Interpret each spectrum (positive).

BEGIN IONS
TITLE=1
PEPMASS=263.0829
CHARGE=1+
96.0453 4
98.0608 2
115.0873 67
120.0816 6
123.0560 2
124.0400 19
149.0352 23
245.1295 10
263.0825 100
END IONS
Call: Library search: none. Ranked ion formulas (unconfirmed): C16H11N2O2+ (score 0.83, explains 83%). Assuming C16H11N2O2+: fragment formulas: 149.0352 C7H5N2O2+, 124.0400 C6H6NO2+. Observed at 3.4 min.

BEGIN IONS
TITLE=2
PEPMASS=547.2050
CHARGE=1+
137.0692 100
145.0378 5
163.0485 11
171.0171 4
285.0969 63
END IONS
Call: Ion C24H28N8NaO6+, likely [2M+Na]+ of C12H14N4O3; structure open. Another ion of the same compound would help confirm this. Confidence 0.88. Observed at 3.3 min.
Peak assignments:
137.0692 C5H10N2NaO+
145.0378 C6H6N2NaO+

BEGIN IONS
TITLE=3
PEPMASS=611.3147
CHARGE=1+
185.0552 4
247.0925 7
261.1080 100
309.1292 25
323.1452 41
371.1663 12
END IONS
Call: Best ion formula, uncertain: C37H43N2O6+. Observed at 3.4 min.

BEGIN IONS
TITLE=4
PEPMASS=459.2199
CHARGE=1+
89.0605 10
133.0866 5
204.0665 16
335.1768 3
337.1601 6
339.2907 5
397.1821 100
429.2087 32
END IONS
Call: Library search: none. Formula: undetermined. Mass differences fit CH2O to 429.2087. Low-mass fragments fit 133.0866 C6H13O3+, 89.0605 C4H9O2+. Observed at 3.4 min.

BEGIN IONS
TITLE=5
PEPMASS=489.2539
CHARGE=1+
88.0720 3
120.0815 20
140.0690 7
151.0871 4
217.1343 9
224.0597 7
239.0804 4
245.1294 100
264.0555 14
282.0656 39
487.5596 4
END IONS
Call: Best ion formula, uncertain: C28H33N4O4+. A better scan would help confirm this. Confidence 0.85. Observed at 3.4 min.
Peak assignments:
120.0815 C8H10N+
217.1343 C13H17N2O+
245.1294 C14H17N2O2+
282.0656 C15H10N2O4+•

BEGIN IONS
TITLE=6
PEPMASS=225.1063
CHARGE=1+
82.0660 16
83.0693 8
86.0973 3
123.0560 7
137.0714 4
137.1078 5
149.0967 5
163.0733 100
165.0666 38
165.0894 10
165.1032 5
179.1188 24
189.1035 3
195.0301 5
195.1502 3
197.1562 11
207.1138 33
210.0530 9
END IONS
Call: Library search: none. Formula: undetermined. Low-mass fragments fit 123.0560 C6H7N2O+, 82.0660 C5H8N+. Observed at 3.3 min.

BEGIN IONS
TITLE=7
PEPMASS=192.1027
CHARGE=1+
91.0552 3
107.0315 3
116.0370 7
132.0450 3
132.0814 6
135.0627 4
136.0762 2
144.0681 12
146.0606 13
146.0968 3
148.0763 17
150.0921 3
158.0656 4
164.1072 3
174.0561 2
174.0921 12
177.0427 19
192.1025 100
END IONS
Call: Composition C11H14NO2+; not identified further. Confidence 0.99. Observed at 3.4 min.
Peak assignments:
91.0552 C7H7+
132.0450 C8H6NO+ (C3H8O lost)
132.0814 C9H10N+ (C2H4O2 lost)
136.0762 C8H10NO+ (C3H4O lost)
146.0606 C9H8NO+ (C2H6O lost)
146.0968 C10H12N+ (CH2O2 lost)
148.0763 C9H10NO+ (C2H4O lost)
150.0921 C9H12NO+ (C2H2O lost)
164.1072 C10H14NO+ (CO lost)
174.0921 C11H12NO+ (H2O lost)
192.1025 C11H14NO2+ precursor

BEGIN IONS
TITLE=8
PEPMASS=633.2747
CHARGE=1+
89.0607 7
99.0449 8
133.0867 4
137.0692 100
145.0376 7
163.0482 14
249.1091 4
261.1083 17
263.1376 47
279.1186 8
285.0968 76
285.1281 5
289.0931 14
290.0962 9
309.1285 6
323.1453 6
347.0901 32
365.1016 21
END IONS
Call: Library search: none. Formula: undetermined. Low-mass fragments fit 99.0449 C5H7O2+, 89.0607 C4H9O2+. Observed at 3.4 min.

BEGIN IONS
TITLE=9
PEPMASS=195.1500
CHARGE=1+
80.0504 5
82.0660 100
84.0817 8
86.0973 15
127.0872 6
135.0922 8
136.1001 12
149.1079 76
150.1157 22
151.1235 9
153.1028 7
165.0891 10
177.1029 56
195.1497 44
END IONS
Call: Best ion formula, uncertain: C11H19N2O+. Confidence 0.88. Observed at 3.3 min.
Peak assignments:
80.0504 C5H6N+
82.0660 C5H8N+
84.0817 C5H10N+
86.0973 C5H12N+
127.0872 C6H11N2O+ (C5H8 lost)
135.0922 C8H11N2+ (C3H8O lost)
136.1001 C8H12N2+•
149.1079 C9H13N2+ (C2H6O lost)
150.1157 C9H14N2+•
151.1235 C9H15N2+ (C2H4O lost)
153.1028 C8H13N2O+ (C3H6 lost)
195.1497 C11H19N2O+ precursor

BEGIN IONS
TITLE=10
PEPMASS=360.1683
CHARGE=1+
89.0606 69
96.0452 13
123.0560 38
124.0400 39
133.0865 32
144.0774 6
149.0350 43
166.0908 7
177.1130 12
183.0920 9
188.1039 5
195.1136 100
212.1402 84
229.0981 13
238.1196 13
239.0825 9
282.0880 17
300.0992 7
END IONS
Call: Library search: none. Ranked ion formulas (unconfirmed): C17H22N5O4+ (score 0.38, explains 93%). Low-mass fragments fit 144.0774 C5H10N3O2+, 133.0865 C6H13O3+, 124.0400 C6H6NO2+, 123.0560 C6H7N2O+, 96.0452 C5H6NO+, 89.0606 C4H9O2+. Commonly read as 133.0865 (polyethylene glycol unit), 89.0606 (polyethylene glycol unit), though other structures fit. Observed at 3.5 min.

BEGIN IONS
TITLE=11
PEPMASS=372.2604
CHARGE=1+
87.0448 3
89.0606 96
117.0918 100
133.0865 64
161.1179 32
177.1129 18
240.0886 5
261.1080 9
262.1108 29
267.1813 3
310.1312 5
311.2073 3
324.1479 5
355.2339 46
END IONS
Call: Tentatively CCOCCOCCOCCOCCOCCOCCOCCO (C16H34O8, [M+NH4]+). Class: Organooxygen compounds. Confidence 0.70. Observed at 3.3 min.
Peak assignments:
89.0606 C4H9O2+
117.0918 C6H13O2+
133.0865 C6H13O3+
161.1179 C8H17O3+
177.1129 C8H17O4+
355.2339 C16H35O8+ (NH3 lost)
Candidates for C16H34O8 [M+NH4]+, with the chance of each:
CCOCCOCCOCCOCCOCCOCCOCCO: 70%
other: 30%

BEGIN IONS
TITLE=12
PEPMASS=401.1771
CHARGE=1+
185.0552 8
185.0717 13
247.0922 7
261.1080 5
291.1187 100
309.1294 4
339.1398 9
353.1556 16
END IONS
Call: Best ion formula, uncertain: C13H26N6NaO7+. Another ion of the same compound would help confirm this. Confidence 0.56. Observed at 3.4 min.
Peak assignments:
185.0717 C11H9N2O+
247.0922 C7H16N2NaO6+
339.1398 C11H20N6NaO5+ (C2H6O2 lost)
353.1556 C12H22N6NaO5+ (CH4O2 lost)

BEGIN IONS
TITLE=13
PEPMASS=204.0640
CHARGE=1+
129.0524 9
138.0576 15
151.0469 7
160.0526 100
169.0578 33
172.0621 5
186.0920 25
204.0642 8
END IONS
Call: Composition C9H11NNaO3+; not identified further. Another ion of the same compound would help confirm this. Some main peaks are unassigned, so the spectrum may be mixed. Observed at 3.4 min.

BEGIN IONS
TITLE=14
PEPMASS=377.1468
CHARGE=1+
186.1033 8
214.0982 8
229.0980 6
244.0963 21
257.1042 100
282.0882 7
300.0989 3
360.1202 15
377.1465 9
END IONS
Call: [M+H]+ of C17H20N4O6, probably Riboflavin, Cc1cc2nc3c(=O)[nH]c(=O)nc-3n(CC(O)C(O)C(O)CO)c2cc1C. Confidence 0.81. Observed at 3.5 min.
Peak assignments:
186.1033 C11H12N3+
214.0982 C12H12N3O+
229.0980 C13H13N2O2+
282.0882 C15H12N3O3+ (C2H9NO3 lost)
360.1202 C17H18N3O6+ (NH3 lost)
377.1465 C17H21N4O6+ precursor
Candidates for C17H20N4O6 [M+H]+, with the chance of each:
Riboflavin, Cc1cc2nc3c(=O)[nH]c(=O)nc-3n(CC(O)C(O)C(O)CO)c2cc1C: 81%
other: 19%

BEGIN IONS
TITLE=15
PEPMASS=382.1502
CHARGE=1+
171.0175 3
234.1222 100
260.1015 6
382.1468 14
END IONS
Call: Best ion formula, uncertain: C17H21N5NaO4+. Confidence 0.52. Observed at 3.5 min.
Peak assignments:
234.1222 C10H17N3NaO2+
260.1015 C11H15N3NaO3+
382.1468 C17H21N5NaO4+ precursor

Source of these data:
Organism or sample type: Epicoccum nigrum
Acquired on: Q Exactive
Preparation in this study: Crude extracts of 1 L cultures grown for 1 week; analysed on a Q Exactive mass spectrometer.
Time: 1 week
Material: crude extract of culture
Setting: dark
Strain: cf0051
Study: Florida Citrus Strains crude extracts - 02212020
Tags: citrus
Accession: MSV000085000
